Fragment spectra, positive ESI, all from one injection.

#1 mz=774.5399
strong (>30%): 385.254 390.221 [C29H28N+]
medium (5-30%): 756.533 [C45H75NO6P+ (loss of H2O)]
weak (<5%): 184.005 390.924 633.521 [C43H69O3+ (loss of C2H8NO4P)]
ID: Composition C45H77NO7P+; not identified further. Class: Glycerophospholipids. A better scan would help confirm this. It comes off at 41.6 min.

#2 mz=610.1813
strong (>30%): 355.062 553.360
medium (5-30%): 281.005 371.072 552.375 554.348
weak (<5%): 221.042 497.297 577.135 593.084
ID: Likely siloxane background ion. A better scan would help confirm this. It comes off at 48.3 min.

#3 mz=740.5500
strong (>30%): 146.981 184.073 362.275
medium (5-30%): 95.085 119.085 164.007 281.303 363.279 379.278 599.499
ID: Fragments with one fitting formula: 119.085 C9H11+, 95.085 C7H11+. It comes off at 46.4 min.

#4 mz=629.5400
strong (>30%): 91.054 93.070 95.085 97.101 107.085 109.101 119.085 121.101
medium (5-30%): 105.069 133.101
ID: Formula candidates: C40H73N2OS+ 0.71; C41H74O2P+ 0.11. The first would be C40H72N2OS as [M+H]+. Assuming C40H73N2OS+: main product ions: 133.101 C10H13+, 121.101 C9H13+, 119.085 C9H11+, 109.101 C8H13+, 107.085 C8H11+, 105.069 C8H9+, 97.101 C7H13+, 95.085 C7H11+, 93.070 C7H9+, 91.054 C7H7+. It comes off at 45.8 min.

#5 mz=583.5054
strong (>30%): 93.070 [C7H9+] 95.085 [C7H11+] 109.101 [C8H13+] 121.101 [C9H13+] 279.267 [C19H35O+] 471.299
medium (5-30%): 91.054 [C7H7+] 97.064 [C6H9O+] 107.085 [C8H11+] 135.116 [C10H15+]
ID: Best ion formula, uncertain: C39H67O3+. It comes off at 42.7 min.

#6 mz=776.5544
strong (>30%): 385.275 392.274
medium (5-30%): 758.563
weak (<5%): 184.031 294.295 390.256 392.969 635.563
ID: Best ion formula, uncertain: C45H79NO7P+. It comes off at 48.5 min.

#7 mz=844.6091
strong (>30%): 264.232 [C17H30NO+] 502.495 [C34H64NO+] 520.519 659.614 [C40H83O6+ (loss of C6H3NO6)]
medium (5-30%): 265.223 490.473 503.470 [C33H61NO2+•] 504.521 521.533 682.599
ID: Likely the lipid Hex2Cer 34:1;O2 (C46H87NO13, [M+H-H2O]+). A better scan would help confirm this. It comes off at 36.7 min.

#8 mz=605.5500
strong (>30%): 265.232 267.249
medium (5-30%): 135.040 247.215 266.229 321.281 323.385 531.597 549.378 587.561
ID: Composition C39H73O4+; not identified further. A better scan would help confirm this. It comes off at 45.8 min.

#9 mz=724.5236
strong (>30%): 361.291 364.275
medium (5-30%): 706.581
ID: Composition C41H75NO7P+; not identified further. A better scan would help confirm this. It comes off at 44.2 min.

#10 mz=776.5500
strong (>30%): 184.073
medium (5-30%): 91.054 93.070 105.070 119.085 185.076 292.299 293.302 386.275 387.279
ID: Fragments with one fitting formula: 119.085 C9H11+, 105.070 C8H9+, 93.070 C7H9+, 91.054 C7H7+. Often a marker: 91.054 (benzyl or tropylium); isomers are possible. It comes off at 41.5 min.

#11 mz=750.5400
strong (>30%): 364.237 387.291 [C28H37N+•] 390.275 [C20H41NO4P+] 392.294 [C27H38NO+] 732.567
medium (5-30%): 184.007 359.252 361.269 609.558 [C42H73O2+ (loss of CH4NO5P)]
weak (<5%): 365.260
ID: Best ion formula, uncertain: C43H77NO7P+. Class: Glycerophospholipids. It comes off at 46.4 min.

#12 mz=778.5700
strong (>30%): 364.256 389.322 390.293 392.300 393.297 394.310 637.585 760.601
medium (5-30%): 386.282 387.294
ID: Best ion formula, uncertain: C45H81NO7P+. It comes off at 48.3 min.

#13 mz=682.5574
strong (>30%): 264.268 [C18H34N+]
medium (5-30%): 252.268 [C17H34N+] 282.278 [C18H36NO+]
weak (<5%): 256.263 502.496 504.512 520.507
ID: Likely the lipid HexCer 34:1;O2 (C40H77NO8, [M+H-H2O]+). It comes off at 38.8 min.

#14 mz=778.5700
strong (>30%): 389.332 390.266
medium (5-30%): 392.289 393.297 [C24H41O4+] 394.296 637.598 760.609
weak (<5%): 184.030 386.288 387.295
ID: Composition C45H81NO7P+; not identified further. Class: Glycerophospholipids. A better scan would help confirm this. It comes off at 47.2 min.

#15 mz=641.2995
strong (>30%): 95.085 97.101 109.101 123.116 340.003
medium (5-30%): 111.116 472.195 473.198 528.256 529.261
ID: Fragments with one fitting formula: 123.116 C9H15+, 111.116 C8H15+, 109.101 C8H13+, 97.101 C7H13+, 95.085 C7H11+. It comes off at 37.5 min.

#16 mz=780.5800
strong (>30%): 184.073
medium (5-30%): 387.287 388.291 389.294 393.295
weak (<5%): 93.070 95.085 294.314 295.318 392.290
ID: Best ion formula, uncertain: C45H81NO7P+. The selected precursor is its M+2 isotope peak. It comes off at 49.1 min.

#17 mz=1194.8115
strong (>30%): 563.225 619.287 675.350 [C40H51O9+] 731.412 [C44H59O9+]
medium (5-30%): 219.173 [C15H23O+] 415.173 [C23H27O7+] 729.290 [C41H45O12+] 787.475 [C48H67O9+] 843.536 [C52H75O9+] 899.599 [C56H83O9+]
ID: Best ion formula, uncertain: C73H112NO12+. It comes off at 39.4 min.

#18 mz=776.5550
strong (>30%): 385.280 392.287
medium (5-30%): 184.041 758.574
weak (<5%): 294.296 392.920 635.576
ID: Best ion formula, uncertain: C45H79NO7P+. A better scan would help confirm this. It comes off at 47.5 min.

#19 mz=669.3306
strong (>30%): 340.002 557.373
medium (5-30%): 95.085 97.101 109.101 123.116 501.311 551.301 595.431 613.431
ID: Fragments with one fitting formula: 123.116 C9H15+, 109.101 C8H13+, 97.101 C7H13+, 95.085 C7H11+. It comes off at 49.1 min.

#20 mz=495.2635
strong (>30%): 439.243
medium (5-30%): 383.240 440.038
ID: Composition C30H40O4P+; not identified further. A better scan would help confirm this. It comes off at 47.2 min.

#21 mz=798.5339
strong (>30%): 184.073
medium (5-30%): 120.966 164.008 [C2H8NNaO4P+] 185.076 186.077 307.298 [C21H39O+] 487.220 [C25H37NaO6P+] 657.520 755.495 [C43H73NaO7P+ (loss of C2H5N)]
weak (<5%): 675.529
ID: Best ion formula, uncertain: C45H78NNaO7P+. Class: Glycerophospholipids. It comes off at 48.0 min.

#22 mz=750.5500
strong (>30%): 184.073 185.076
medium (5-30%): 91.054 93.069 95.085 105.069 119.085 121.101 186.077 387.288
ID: Fragments with one fitting formula: 121.101 C9H13+, 119.085 C9H11+, 105.069 C8H9+, 95.085 C7H11+, 93.069 C7H9+, 91.054 C7H7+. Often a marker: 91.054 (benzyl or tropylium); isomers are possible. It comes off at 48.5 min.

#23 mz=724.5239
strong (>30%): 364.263 [C25H34NO+]
medium (5-30%): 361.283 706.578
ID: Best ion formula, uncertain: C41H75NO7P+. A better scan would help confirm this. It comes off at 43.2 min.

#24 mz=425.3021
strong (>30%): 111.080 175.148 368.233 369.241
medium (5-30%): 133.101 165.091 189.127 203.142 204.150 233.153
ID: Mass differences fit C4H8 to 369.241. Formula candidates: C28H41O3+ 0.71. Assuming C28H41O3+: fragments: 369.241 C24H33O3+, 233.153 C15H21O2+, 203.142 C14H19O+, 189.127 C13H17O+, 175.148 C13H19+, 165.091 C10H13O2+, 133.101 C10H13+, 111.080 C7H11O+. It comes off at 37.4 min.

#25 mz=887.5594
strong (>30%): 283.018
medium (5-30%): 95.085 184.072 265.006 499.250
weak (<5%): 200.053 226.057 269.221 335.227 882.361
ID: Best ion formula, uncertain: C47H84O13P+. A better scan would help confirm this. It comes off at 35.8 min.

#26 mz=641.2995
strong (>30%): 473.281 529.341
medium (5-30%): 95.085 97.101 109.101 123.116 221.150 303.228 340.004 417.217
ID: Fragments with one fitting formula: 123.116 C9H15+, 109.101 C8H13+, 97.101 C7H13+, 95.085 C7H11+. It comes off at 41.7 min.

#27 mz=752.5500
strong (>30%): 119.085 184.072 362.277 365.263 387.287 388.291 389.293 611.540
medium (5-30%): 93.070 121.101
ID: Fragments with one fitting formula: 121.101 C9H13+, 119.085 C9H11+, 93.070 C7H9+. It comes off at 44.0 min.

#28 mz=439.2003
strong (>30%): 327.078 [C18H16O4P+ (loss of C8H16)] 383.140 [C22H24O4P+ (loss of C4H8)]
medium (5-30%): 328.081 384.143 439.203 [precursor]
ID: C26H32O4P+; most likely C26H31O4P as [M+H]+. No structure assigned. It comes off at 47.4 min.
Ranked candidates for C26H31O4P [M+H]+: bis(4-tert-butylphenyl) phenyl phosphate, CC(C)(C)c1ccc(OP(=O)(Oc2ccccc2)Oc2ccc(C(C)(C)C)cc2)cc1: 30%; bis(2-tert-butylphenyl) phenyl phosphate, CC(C)(C)c1ccccc1OP(=O)(Oc1ccccc1)Oc1ccccc1C(C)(C)C: 12%; (2,4-ditert-butylphenyl) diphenyl phosphate, CC(C)(C)c1ccc(OP(=O)(Oc2ccccc2)Oc2ccccc2)c(C(C)(C)C)c1: 3%; other: 55%

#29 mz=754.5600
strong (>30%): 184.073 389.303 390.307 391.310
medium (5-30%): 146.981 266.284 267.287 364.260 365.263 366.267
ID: Unknown. It comes off at 47.3 min.

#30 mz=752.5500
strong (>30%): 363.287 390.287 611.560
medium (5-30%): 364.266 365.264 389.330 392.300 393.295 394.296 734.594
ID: No annotation. It comes off at 46.2 min.

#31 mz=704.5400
strong (>30%): 364.275 [C26H36O+•] 365.274 366.272 686.587
medium (5-30%): 184.044 [C4H10NO7+] 339.290 [C24H37N+•] 340.289 341.304 [C21H41O3+] 391.293 563.589
ID: Best ion formula, uncertain: C42H74NO7+. A better scan would help confirm this. It comes off at 48.3 min.

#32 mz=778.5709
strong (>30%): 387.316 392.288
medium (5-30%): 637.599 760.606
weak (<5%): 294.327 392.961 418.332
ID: Best ion formula, uncertain: C45H81NO7P+. It comes off at 49.4 min.

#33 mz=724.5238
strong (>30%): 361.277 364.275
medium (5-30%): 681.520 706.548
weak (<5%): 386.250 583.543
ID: C39H76NNaO7P+; most likely C39H76NO7P as [M+Na]+. No structure assigned. Class: Glycerophospholipids. A better scan would help confirm this. It comes off at 48.6 min.

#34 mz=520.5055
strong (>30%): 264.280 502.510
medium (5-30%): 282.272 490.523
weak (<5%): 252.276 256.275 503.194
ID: Likely the lipid Cer 34:1;O2 (C34H67NO3, [M+H-H2O]+). A better scan would help confirm this. It comes off at 44.0 min.

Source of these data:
Organism or sample type: Homo sapiens
Mass spectrometer: LTQ Orbitrap Velos
Preparation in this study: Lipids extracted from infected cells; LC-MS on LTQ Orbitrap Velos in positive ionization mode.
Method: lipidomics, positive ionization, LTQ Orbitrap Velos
Dose: MOI 5
Material: cells
Treatment: mock infection
Time: 24 h post-infection
Strain: 2B4
Project: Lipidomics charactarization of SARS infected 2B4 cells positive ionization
